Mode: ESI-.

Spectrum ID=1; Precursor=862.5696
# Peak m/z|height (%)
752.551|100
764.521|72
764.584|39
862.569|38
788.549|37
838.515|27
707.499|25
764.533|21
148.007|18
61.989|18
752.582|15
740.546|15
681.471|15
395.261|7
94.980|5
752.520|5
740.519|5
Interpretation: Best ion formula, uncertain: C46H86ClNO9P-. Another ion of the same compound would help confirm this. RT = 1.9 min Collision energy 30.

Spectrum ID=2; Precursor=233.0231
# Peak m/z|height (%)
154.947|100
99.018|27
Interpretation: Reads as inorganic or metal-containing ion. This scan alone may not settle the call. The spectrum may be mixed. RT = 2.0 min Collision energy 30.

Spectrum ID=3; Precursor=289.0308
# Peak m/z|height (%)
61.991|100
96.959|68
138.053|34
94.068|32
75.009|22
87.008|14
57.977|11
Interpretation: By mass alone: 87.008 C3H3O3-, 75.009 C2H3O3-. The spectrum may be mixed. RT = 2.0 min Collision energy 30.

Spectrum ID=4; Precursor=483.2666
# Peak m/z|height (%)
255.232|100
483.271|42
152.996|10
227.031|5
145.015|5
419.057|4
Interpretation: A weak lead: LPG 16:0, C22H45O9P, [M-H]-. RT = 2.0 min Collision energy 30.
Assigned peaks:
- m/z 145.015 C5H5O5-
- m/z 152.996 C3H6O5P-
- m/z 227.031 C6H12O7P-
- m/z 255.232 C16H31O2-
- m/z 483.271 C22H44O9P- precursor

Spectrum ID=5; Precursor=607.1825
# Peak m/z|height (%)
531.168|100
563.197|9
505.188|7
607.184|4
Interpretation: Formula candidates: C25H35O17- 0.45. RT = 2.0 min Collision energy 30.

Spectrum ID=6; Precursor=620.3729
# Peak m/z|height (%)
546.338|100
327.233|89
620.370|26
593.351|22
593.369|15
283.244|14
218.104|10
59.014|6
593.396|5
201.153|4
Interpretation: By mass alone: 59.014 C2H3O2-. Formula candidates: C34H54NO9- 0.13; C29H54N3O11- 0.08. RT = 2.0 min Collision energy 30.

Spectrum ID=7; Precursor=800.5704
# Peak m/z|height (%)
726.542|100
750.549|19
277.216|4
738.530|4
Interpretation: Best ion formula, uncertain: C44H81NO9P-. What was isolated is the M+2 isotope of that ion. RT = 2.0 min Collision energy 30.

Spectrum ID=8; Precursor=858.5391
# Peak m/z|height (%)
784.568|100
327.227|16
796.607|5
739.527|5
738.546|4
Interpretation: The ion is C45H81NO12P-. Another ion of the same compound would help confirm this. RT = 2.0 min Collision energy 30.

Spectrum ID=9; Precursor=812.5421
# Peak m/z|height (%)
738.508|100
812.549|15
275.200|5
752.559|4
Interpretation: Probably PC 34:4, C42H76NO8P, as [M+CH3COO]-. RT = 2.0 min Collision energy 30.
Assigned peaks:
- m/z 275.200 C18H27O2-
- m/z 812.549 C44H79NO10P- precursor

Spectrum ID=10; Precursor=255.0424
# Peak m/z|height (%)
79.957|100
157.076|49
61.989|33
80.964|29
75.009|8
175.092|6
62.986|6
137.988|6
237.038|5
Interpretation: Formula candidates: C10H11N2O4S- 0.81. Assuming C10H11N2O4S-: main product ions: 157.076 C10H9N2-, 137.988 C2H4NO4S-, 80.964 HO3S-, 75.009 C2H3O3-. The spectrum may be mixed. RT = 2.0 min Collision energy 30.

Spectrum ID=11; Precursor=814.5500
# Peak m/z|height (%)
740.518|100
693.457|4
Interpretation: Ion C44H81NO10P-, likely [M+CH3COO]- of C42H78NO8P; structure open. Class: Glycerophospholipids. RT = 2.0 min Collision energy 30.
Assigned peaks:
- m/z 740.518 C41H75NO8P- (loss of C3H6O2)

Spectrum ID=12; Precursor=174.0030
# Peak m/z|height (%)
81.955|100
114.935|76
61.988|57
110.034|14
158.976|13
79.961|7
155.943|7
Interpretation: Reads as inorganic or metal-containing ion. RT = 2.0 min Collision energy 30.

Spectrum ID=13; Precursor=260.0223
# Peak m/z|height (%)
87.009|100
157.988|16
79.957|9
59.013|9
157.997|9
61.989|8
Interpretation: By mass alone: 87.009 C3H3O3-, 59.013 C2H3O2-. RT = 2.0 min Collision energy 30.

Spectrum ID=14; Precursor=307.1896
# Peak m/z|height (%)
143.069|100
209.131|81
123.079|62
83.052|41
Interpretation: Best ion formula, uncertain: C18H27O4-. Another ion of the same compound would help confirm this. Much of the strong signal is not assigned to this ion. RT = 2.0 min Collision energy 30.

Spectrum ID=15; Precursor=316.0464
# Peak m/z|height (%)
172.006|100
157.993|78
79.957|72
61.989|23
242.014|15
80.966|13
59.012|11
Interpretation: By mass alone: 59.012 C2H3O2-. RT = 2.0 min Collision energy 30.

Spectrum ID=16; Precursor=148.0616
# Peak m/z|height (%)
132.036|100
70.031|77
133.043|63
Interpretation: The ion is C6H6N5-. This scan alone may not settle the call. Much of the strong signal is not assigned to this ion. The spectrum may be mixed. RT = 2.0 min Collision energy 30.

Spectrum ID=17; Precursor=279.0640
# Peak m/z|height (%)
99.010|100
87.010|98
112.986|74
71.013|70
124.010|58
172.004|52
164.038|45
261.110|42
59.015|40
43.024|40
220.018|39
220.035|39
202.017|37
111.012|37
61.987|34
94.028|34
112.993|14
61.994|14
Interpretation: Best ion formula, uncertain: C9H15N2O6S-. This scan alone may not settle the call. The spectrum may be mixed. RT = 2.1 min Collision energy 30.
Assigned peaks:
- m/z 59.015 C2H3O2-
- m/z 71.013 C3H3O2-
- m/z 87.010 C3H3O3-
- m/z 94.028 C5H4NO-
- m/z 99.010 C4H3O3-
- m/z 111.012 C2H7O3S-
- m/z 112.986 C4HO4-
- m/z 164.038 C5H10NO3S-
- m/z 202.017 C7H8NO4S- (loss of C2H7NO2)

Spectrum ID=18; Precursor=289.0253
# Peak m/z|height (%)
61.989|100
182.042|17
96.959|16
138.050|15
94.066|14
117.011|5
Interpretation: Formula candidates: C8H9N4O6S- 0.16. RT = 2.1 min Collision energy 30.

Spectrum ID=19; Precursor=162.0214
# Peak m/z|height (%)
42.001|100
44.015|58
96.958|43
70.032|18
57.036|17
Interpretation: The ion is C5H8NO3S-. This scan alone may not settle the call. Much of the strong signal is not assigned to this ion. RT = 2.1 min Collision energy 30.

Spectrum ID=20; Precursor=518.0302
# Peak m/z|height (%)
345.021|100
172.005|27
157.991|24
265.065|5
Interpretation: Formula candidates: C18H17NO15P- 0.17. RT = 2.1 min Collision energy 30.

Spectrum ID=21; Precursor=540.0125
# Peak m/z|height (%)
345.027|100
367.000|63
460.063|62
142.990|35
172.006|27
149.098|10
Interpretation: Best ion formula, uncertain: C20H18N3O9S3-. This scan alone may not settle the call. RT = 2.1 min Collision energy 30.
Assigned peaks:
- m/z 142.990 C4H3N2O2S-
- m/z 172.006 C6H6NO3S-
- m/z 460.063 C20H18N3O6S2- (loss of SO3)

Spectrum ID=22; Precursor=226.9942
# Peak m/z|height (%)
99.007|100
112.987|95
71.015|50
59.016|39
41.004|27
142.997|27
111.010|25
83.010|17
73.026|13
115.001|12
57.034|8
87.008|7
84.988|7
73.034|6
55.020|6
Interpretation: By mass alone: 142.997 C5H3O5-, 87.008 C3H3O3-, 57.034 C3H5O-, 41.004 C2HO-. RT = 2.1 min Collision energy 30.

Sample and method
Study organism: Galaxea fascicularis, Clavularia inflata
Instrument: ABI Sciex 6600 TripleTOF
Run details: method: HILIC, negative mode; material: whole coral holobiont; time: 72 h; treatment: control (27 °C)
Dataset: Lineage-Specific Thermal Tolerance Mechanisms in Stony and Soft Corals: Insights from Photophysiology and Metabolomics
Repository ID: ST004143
